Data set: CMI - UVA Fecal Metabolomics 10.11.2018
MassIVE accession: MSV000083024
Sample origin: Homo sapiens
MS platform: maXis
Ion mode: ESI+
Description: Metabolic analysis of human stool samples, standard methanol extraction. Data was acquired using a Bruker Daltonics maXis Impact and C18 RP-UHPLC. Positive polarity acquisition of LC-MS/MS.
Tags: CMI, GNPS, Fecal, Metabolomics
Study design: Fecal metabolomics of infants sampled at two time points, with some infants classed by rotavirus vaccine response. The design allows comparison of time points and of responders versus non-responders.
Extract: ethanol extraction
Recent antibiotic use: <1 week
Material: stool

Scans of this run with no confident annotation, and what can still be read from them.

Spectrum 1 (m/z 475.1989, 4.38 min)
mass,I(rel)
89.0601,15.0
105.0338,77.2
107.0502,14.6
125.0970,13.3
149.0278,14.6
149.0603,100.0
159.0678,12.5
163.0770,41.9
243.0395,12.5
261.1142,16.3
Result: Tentative composition C25H31O9+. (p = 0.67).
Peaks: 261.1142: C15H17O4+ | 163.0770: C10H11O2+ | 149.0603: C9H9O2+ | 125.0970: C8H13O+ | 107.0502: C7H7O+ | 105.0338: C7H5O+ | 89.0601: C4H9O2+

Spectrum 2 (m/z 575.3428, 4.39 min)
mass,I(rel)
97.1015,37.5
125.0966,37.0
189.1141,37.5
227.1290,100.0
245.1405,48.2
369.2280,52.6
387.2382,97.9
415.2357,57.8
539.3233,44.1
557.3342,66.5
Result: Tentative composition C29H51O11+.
Peaks: 557.3342: C29H49O10+ (loss of H2O) | 539.3233: C29H47O9+ (loss of 2 H2O) | 415.2357: C21H35O8+ | 387.2382: C20H35O7+ | 369.2280: C20H33O6+ | 245.1405: C12H21O5+ | 227.1290: C12H19O4+ | 189.1141: C9H17O4+ | 125.0966: C8H13O+ | 97.1015: C7H13+

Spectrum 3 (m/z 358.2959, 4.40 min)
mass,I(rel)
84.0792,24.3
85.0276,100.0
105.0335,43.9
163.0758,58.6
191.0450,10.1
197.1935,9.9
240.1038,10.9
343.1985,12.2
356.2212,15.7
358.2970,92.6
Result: Ion formula C20H40NO4+; adduct and structure open. This scan alone may not settle the call.

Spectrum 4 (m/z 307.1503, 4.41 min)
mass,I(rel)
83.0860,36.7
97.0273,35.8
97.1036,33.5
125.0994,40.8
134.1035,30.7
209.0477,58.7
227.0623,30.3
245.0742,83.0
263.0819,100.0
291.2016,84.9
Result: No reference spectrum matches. Formula: undetermined. By mass alone: 83.0860 C6H11+.

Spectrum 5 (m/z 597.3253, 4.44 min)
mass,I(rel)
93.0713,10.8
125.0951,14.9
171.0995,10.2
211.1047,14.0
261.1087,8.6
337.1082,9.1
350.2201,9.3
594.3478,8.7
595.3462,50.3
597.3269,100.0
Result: Tentative composition C29H50NaO11+. This ion alone may not settle the call.

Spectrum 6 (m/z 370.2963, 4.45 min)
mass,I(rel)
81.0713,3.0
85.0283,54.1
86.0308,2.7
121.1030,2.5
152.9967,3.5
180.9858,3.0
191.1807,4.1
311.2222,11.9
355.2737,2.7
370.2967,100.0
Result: Ion formula C21H40NO4+; adduct and structure open. This scan alone may not settle the call. (p = 0.98).
Peaks: 370.2967: precursor | 311.2222: C18H31O4+ (loss of C3H9N) | 191.1807: C14H23+ | 85.0283: C4H5O2+

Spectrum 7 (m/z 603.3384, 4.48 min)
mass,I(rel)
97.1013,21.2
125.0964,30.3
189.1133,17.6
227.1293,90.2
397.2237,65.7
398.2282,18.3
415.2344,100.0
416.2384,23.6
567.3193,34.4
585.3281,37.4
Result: Tentative composition C30H51O12+.
Peaks: 585.3281: C30H49O11+ (loss of H2O) | 567.3193: C30H47O10+ (loss of 2 H2O) | 415.2344: C21H35O8+ | 397.2237: C21H33O7+ | 227.1293: C12H19O4+ | 189.1133: C9H17O4+ | 125.0964: C8H13O+ | 97.1013: C7H13+

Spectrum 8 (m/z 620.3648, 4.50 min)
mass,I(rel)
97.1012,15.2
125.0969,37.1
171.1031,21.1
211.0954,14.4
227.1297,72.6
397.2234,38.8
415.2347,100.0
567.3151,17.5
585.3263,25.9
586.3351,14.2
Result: Tentative composition C30H54NO12+.
Peaks: 586.3351: C30H50O11+• | 415.2347: C21H35O8+ | 397.2234: C21H33O7+ | 227.1297: C12H19O4+ | 171.1031: C9H15O3+ | 125.0969: C8H13O+ | 97.1012: C7H13+

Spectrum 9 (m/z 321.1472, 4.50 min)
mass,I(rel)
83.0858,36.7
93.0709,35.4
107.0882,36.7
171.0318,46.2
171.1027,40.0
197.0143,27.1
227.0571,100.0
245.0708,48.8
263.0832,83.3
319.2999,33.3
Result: Tentative composition C16H21N2O5+. This spectrum alone may not be enough to confirm it. Much of the strong signal is not assigned to this ion.

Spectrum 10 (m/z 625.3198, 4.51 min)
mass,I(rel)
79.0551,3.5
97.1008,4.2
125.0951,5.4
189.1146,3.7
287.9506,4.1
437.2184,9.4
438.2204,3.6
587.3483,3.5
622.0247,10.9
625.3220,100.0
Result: Tentative composition C30H50NaO12+. This scan alone may not settle the call.

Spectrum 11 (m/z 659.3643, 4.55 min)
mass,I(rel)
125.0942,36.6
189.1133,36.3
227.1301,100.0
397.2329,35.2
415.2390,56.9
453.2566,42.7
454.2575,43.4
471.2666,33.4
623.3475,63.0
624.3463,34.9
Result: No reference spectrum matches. Formula: undetermined.

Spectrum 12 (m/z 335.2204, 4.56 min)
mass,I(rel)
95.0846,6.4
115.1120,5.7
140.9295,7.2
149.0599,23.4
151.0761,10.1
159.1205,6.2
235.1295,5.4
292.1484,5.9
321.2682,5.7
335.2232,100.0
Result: Tentative composition C18H32NaO4+.

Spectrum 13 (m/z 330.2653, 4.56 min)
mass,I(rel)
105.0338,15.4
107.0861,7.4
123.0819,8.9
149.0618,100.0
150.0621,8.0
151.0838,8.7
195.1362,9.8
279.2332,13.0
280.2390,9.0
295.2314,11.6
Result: Tentative composition C18H36NO4+. Much of the strong signal is not assigned to this ion.

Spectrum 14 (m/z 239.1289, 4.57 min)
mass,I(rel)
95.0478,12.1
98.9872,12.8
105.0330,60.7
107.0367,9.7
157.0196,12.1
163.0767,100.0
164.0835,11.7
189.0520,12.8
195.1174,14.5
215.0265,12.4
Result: Ion formula C13H19O4+; adduct and structure open. This scan alone may not settle the call.

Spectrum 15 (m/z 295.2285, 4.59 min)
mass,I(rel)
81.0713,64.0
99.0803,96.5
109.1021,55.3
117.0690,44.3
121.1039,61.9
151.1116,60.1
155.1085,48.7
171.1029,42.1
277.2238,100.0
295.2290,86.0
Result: Ion formula C18H31O3+; adduct and structure open. Much of the strong signal is not assigned to this ion.

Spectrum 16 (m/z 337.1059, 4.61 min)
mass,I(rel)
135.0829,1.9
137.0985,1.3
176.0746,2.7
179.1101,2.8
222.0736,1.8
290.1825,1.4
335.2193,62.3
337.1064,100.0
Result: Tentative composition C18H18NaO5+. This ion alone may not settle the call.

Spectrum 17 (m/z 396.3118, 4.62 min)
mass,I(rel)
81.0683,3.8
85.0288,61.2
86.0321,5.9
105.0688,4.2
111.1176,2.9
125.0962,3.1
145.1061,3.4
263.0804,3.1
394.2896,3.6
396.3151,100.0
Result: Tentative composition C23H42NO4+. Class: Fatty Acyls. (p = 0.65).
Peaks: 396.3151: precursor | 125.0962: C8H13O+ | 111.1176: C8H15+ | 85.0288: C4H5O2+

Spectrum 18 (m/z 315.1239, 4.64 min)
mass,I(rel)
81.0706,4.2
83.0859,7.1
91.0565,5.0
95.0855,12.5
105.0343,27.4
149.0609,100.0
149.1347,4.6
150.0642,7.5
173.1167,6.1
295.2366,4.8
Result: Tentatively Diethylene glycol dibenzoate, O=C(OCCOCCOC(=O)c1ccccc1)c1ccccc1 or a related isomer (C18H18O5, [M+H]+). (p = 0.58).
Structure candidates for C18H18O5 [M+H]+, most likely first: Diethylene glycol dibenzoate, O=C(OCCOCCOC(=O)c1ccccc1)c1ccccc1: 0.43 | other: 0.57
Peaks: 149.0609: C9H9O2+ | 105.0343: C7H5O+ | 95.0855: C7H11+ | 83.0859: C6H11+ | 81.0706: C6H9+

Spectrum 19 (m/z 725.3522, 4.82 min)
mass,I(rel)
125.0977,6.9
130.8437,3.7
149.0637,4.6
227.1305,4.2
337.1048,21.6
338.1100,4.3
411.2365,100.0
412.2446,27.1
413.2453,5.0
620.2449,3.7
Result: Tentative composition C38H54NaO12+. (p = 0.52).
Peaks: 411.2365: C20H36NaO7+ | 125.0977: C8H13O+

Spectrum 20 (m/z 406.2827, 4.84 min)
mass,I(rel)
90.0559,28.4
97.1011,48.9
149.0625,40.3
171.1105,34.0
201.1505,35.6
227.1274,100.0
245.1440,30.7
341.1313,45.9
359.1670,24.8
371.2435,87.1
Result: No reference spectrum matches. Formula: undetermined. By mass alone: 97.1011 C7H13+, 90.0559 C3H8NO2+.

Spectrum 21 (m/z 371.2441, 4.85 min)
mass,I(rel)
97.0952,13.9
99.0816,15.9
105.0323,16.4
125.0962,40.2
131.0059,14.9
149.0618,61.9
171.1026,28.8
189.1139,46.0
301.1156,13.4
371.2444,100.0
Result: Tentative composition C20H35O6+. This scan alone may not settle the call.

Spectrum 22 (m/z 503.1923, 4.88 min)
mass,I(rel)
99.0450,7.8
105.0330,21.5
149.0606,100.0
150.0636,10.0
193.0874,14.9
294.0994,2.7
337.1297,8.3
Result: Likely formula C26H30O10 ([M+H]+, ion C26H31O10+). This scan alone may not settle the call. (p = 0.71).
Structure candidates for C26H30O10 [M+H]+, most likely first: O=C(CCC(=O)OCCOCCOC(=O)c1ccccc1)OCCOCCOC(=O)c1ccccc1 (in silico): 0.12 | other: 0.88
Peaks: 337.1297: C17H21O7+ | 193.0874: C11H13O3+ | 149.0606: C9H9O2+ | 99.0450: C5H7O2+

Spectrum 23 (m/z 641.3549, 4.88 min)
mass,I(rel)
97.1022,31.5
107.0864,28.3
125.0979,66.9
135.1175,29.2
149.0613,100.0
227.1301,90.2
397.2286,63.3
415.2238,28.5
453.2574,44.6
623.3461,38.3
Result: Tentative composition C33H53O12+. This scan alone may not settle the call.

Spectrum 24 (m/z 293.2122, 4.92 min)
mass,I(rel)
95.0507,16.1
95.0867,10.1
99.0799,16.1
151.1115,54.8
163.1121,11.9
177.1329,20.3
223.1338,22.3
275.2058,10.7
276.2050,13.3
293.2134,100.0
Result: Ion formula C18H29O3+; adduct and structure open.

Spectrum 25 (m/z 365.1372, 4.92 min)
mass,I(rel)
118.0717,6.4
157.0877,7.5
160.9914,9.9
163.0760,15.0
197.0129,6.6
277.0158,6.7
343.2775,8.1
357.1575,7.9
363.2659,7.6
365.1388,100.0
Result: Tentative composition C20H22NaO5+.

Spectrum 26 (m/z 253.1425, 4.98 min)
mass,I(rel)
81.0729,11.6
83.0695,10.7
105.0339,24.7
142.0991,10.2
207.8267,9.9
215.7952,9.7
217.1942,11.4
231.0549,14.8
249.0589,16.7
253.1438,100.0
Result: Tentative composition C12H22NaO4+. This scan alone may not settle the call.

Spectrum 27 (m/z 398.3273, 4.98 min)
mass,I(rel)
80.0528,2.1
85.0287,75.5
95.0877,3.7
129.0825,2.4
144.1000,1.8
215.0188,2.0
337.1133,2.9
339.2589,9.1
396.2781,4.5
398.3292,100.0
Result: Ion formula C23H44NO4+; adduct and structure open. Class: Fatty Acyls. This scan alone may not settle the call. (p = 0.96).
Peaks: 398.3292: precursor | 85.0287: C4H5O2+

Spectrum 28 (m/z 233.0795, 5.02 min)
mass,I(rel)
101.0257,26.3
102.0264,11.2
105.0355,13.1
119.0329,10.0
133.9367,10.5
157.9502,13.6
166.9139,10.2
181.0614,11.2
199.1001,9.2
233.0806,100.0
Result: Tentative composition C11H14NaO4+. This scan alone may not settle the call.

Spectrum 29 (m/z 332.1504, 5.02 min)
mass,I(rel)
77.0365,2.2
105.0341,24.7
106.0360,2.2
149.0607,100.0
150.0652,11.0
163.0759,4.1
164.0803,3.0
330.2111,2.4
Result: Best structure, with high confidence: Diethylene glycol dibenzoate, O=C(OCCOCCOC(=O)c1ccccc1)c1ccccc1 (C18H18O5, [M+NH4]+). Class: Benzene and substituted derivatives. This scan alone may not settle the call. (p = 0.91).
Structure candidates for C18H18O5 [M+NH4]+, most likely first: Diethylene glycol dibenzoate, O=C(OCCOCCOC(=O)c1ccccc1)c1ccccc1: 0.91 | other: 0.09
Peaks: 163.0759: C10H11O2+ | 149.0607: C9H9O2+ | 105.0341: C7H5O+ benzoyl

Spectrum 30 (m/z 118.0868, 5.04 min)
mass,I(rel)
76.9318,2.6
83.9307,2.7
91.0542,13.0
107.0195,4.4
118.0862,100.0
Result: Ion formula C5H12NO2+; adduct and structure open.

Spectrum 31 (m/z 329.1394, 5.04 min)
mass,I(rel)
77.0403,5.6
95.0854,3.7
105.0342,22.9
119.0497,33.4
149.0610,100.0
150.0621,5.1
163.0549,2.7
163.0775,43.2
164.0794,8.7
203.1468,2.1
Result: Likely formula C19H20O5 ([M+H]+, ion C19H21O5+). This scan alone may not settle the call. (p = 0.74).
Peaks: 149.0610: C9H9O2+ | 119.0497: C8H7O+ | 105.0342: C7H5O+

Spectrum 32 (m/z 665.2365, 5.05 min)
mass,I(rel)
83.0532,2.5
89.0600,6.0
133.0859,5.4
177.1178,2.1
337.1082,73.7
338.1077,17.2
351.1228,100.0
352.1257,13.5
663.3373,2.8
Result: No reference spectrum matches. Ranked ion formulas (unconfirmed): C34H37N2O12+, score 0.09. By mass alone: 89.0600 C4H9O2+.

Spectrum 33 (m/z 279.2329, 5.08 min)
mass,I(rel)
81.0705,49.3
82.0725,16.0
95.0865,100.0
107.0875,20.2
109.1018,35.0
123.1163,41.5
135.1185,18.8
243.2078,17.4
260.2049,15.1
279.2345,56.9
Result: Ion formula C18H31O2+; adduct and structure open.

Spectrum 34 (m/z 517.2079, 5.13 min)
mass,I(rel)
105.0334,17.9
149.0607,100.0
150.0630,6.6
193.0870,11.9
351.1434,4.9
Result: Likely formula C27H32O10 ([M+H]+, ion C27H33O10+). Class: Benzene and substituted derivatives. (p = 0.70).
Structure candidates for C27H32O10 [M+H]+, most likely first: O=C(CCCC(=O)OCCOCCOC(=O)c1ccccc1)OCCOCCOC(=O)c1ccccc1 (in silico): 0.15 | CC(C)(C(=O)OCCOCCOC(=O)c1ccccc1)C(=O)OCCOCCOC(=O)c1ccccc1 (in silico): 0.03 | other: 0.82
Peaks: 193.0870: C11H13O3+ | 149.0607: C9H9O2+ | 105.0334: C7H5O+
